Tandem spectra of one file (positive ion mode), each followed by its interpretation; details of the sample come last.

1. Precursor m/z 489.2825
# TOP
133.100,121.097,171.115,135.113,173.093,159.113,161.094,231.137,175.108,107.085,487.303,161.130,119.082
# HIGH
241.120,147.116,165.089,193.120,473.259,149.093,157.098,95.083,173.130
Tentative composition C26H42NaO7+. Elutes at 239 s.
Ranked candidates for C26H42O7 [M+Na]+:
  Virescenoside Q, C=CC1(C)CCC2C(=CCC3C(C)(COC4OC(CO)C(O)C(O)C4O)C(O)CCC23C)C1 0.15
  not listed 0.85
Fragment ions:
  107.085 = C8H11+
  147.116 = C11H15+
  149.093 = C8H14NaO+
  161.094 = C9H14NaO+
  165.089 = C8H14NaO2+
  173.093 = C10H14NaO+
  193.120 = C10H18NaO2+
  231.137 = C15H19O2+
  241.120 = C14H18NaO2+

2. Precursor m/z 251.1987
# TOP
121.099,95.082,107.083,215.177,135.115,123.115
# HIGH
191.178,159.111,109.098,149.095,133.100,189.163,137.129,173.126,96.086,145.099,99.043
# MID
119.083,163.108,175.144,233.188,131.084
The ion is C16H27O2+. A better scan would help confirm this. Much of the strong signal is not assigned to this ion. Elutes at 228 s.

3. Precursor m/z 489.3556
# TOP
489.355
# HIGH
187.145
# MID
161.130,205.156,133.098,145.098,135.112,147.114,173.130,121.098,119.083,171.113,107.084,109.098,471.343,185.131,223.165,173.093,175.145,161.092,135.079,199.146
The ion is C30H49O5+. A better scan would help confirm this. Much of the strong signal is not assigned to this ion. Elutes at 247 s.

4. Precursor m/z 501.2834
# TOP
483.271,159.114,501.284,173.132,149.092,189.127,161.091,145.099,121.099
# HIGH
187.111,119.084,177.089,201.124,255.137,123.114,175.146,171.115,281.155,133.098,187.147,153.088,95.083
Tentative composition C29H41O7+. Another ion of the same compound would help confirm this. Much of the strong signal is not assigned to this ion. Elutes at 237 s.

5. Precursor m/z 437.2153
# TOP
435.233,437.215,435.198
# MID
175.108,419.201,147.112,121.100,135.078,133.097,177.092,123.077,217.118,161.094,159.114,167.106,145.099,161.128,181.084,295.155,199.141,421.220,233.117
Tentative composition C23H33O8+. A better scan would help confirm this. Elutes at 235 s.

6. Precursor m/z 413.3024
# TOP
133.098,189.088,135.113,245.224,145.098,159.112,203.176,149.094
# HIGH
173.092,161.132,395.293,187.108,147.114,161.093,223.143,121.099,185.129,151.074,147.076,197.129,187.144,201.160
The ion is C27H41O3+. A better scan would help confirm this. Much of the strong signal is not assigned to this ion. Elutes at 249 s.

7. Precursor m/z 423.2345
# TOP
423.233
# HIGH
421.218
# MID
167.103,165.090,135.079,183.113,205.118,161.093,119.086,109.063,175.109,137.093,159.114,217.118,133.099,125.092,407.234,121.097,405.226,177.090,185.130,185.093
Tentative composition C21H36NaO7+. Elutes at 234 s.
Fragment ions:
  109.063 = C5H10NaO+
  119.086 = C9H11+
  135.079 = C7H12NaO+
  137.093 = C7H14NaO+
  161.093 = C9H14NaO+
  175.109 = C10H16NaO+
  177.090 = C11H13O2+
  185.093 = C11H14NaO+
  405.226 = C21H34NaO6+ (loss of H2O)
  423.233 = precursor

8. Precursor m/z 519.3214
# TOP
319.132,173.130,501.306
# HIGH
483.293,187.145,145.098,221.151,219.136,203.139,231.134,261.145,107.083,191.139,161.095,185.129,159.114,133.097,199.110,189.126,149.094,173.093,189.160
Unknown. Elutes at 239 s.

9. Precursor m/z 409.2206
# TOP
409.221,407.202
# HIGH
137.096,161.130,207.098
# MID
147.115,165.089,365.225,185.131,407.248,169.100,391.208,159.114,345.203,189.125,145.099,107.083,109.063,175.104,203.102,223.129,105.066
Tentative composition C22H33O7+. A better scan would help confirm this. Much of the strong signal is not assigned to this ion. Elutes at 238 s.

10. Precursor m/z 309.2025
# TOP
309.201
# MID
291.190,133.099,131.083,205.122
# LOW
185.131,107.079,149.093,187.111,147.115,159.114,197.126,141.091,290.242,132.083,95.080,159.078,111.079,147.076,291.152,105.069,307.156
Small ions: 147.076 C5H11N2O3+. Elutes at 228 s.

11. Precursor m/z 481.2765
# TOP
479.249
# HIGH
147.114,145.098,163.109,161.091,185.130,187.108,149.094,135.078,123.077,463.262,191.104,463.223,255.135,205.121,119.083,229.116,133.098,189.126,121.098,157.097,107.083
Tentative composition C24H42NaO8+. Another ion of the same compound would help confirm this. Elutes at 235 s.
Fragment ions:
  123.077 = C6H12NaO+
  135.078 = C7H12NaO+
  149.094 = C8H14NaO+
  163.109 = C9H16NaO+
  191.104 = C10H16NaO2+
  205.121 = C13H17O2+

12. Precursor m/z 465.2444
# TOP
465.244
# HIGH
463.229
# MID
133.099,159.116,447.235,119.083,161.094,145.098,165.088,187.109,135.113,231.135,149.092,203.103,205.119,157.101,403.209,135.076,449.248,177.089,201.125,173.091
Tentative composition C23H38NaO8+. A better scan would help confirm this. Elutes at 227 s.
Fragment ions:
  157.101 = C12H13+
  159.116 = C12H15+
  161.094 = C9H14NaO+
  165.088 = C8H14NaO2+
  177.089 = C9H14NaO2+
  187.109 = C11H16NaO+
  201.125 = C12H18NaO+
  203.103 = C11H16NaO2+
  231.135 = C13H20NaO2+
  403.209 = C21H32NaO6+ (loss of C2H6O2)
  447.235 = C23H36NaO7+ (loss of H2O)
  465.244 = precursor

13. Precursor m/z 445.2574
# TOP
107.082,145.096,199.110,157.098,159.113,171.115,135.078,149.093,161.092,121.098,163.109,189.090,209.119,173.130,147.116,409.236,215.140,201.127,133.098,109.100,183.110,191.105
Tentative composition C26H37O6+. Much of the strong signal is not assigned to this ion. Elutes at 245 s.

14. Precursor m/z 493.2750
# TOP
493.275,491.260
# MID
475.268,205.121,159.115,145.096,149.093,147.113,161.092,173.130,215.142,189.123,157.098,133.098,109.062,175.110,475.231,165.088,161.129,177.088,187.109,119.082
Tentative composition C25H42NaO8+. A better scan would help confirm this. Elutes at 233 s.
Fragment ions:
  109.062 = C5H10NaO+
  149.093 = C8H14NaO+
  165.088 = C8H14NaO2+
  175.110 = C10H16NaO+
  177.088 = C9H14NaO2+
  187.109 = C11H16NaO+
  205.121 = C13H17O2+
  215.142 = C15H19O+
  475.268 = C25H40NaO7+ (loss of H2O)
  493.275 = precursor

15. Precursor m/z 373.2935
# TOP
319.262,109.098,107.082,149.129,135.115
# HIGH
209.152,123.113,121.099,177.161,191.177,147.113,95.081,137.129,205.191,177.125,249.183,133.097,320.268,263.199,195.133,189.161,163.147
Tentative composition C21H41O5+. A better scan would help confirm this. Much of the strong signal is not assigned to this ion. Elutes at 244 s.

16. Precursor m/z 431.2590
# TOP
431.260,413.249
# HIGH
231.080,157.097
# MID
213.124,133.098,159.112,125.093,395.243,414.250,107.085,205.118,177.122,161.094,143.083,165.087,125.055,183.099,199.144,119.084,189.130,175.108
Ion C20H40NaO8+, likely [M+Na]+ of C20H40O8; structure open. A better scan would help confirm this. Elutes at 232 s.
Fragment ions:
  107.085 = C8H11+
  125.093 = C6H14NaO+
  183.099 = C8H16NaO3+
  413.249 = C20H38NaO7+ (loss of H2O)
  431.260 = precursor

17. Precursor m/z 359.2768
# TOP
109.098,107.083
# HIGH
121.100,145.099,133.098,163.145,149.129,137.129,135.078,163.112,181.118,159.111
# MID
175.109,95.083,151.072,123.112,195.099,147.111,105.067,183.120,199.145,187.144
The ion is C20H39O5+. A better scan would help confirm this. Much of the strong signal is not assigned to this ion. Elutes at 241 s.

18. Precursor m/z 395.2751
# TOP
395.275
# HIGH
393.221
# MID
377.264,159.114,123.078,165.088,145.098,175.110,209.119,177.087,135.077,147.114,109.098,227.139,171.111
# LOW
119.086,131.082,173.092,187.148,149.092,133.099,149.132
The ion is C21H40NaO5+. Another ion of the same compound would help confirm this. Elutes at 245 s.

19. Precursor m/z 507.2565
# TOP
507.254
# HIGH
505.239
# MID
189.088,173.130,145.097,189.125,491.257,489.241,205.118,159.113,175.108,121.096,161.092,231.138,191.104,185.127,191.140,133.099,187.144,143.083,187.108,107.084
Small ions: 161.092 C6H13N2O3+. Elutes at 231 s.

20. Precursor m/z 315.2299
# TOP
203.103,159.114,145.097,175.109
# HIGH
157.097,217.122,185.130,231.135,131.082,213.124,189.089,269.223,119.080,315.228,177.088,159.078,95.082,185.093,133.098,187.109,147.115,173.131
The ion is C21H31O2+. A better scan would help confirm this. Much of the strong signal is not assigned to this ion. Elutes at 228 s.

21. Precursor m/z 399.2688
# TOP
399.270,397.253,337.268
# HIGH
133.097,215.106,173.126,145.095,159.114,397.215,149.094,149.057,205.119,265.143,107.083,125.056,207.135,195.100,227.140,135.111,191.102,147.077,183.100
Tentative composition C20H40NaO6+. A better scan would help confirm this. Elutes at 243 s.

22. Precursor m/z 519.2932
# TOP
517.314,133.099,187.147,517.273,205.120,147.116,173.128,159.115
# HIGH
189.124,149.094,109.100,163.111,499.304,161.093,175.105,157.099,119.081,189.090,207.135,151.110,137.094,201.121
Tentative composition C27H44NaO8+. Elutes at 235 s.
Fragment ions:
  109.100 = C8H13+
  137.094 = C7H14NaO+
  147.116 = C11H15+
  149.094 = C8H14NaO+
  151.110 = C8H16NaO+
  161.093 = C9H14NaO+
  163.111 = C11H15O+
  205.120 = C11H18NaO2+
  207.135 = C11H20NaO2+

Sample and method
Sample origin: Atta texana
Mass spectrometer: maXis
Run details: material: fungus garden; extract: dichloromethane-methanol (2:1); method: C18 reversed phase LC, maXis Q-TOF, ESI positive; setting: fungus garden layer D
Data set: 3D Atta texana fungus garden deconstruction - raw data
Keywords: Atta texana, Fungus-growing Atta texana
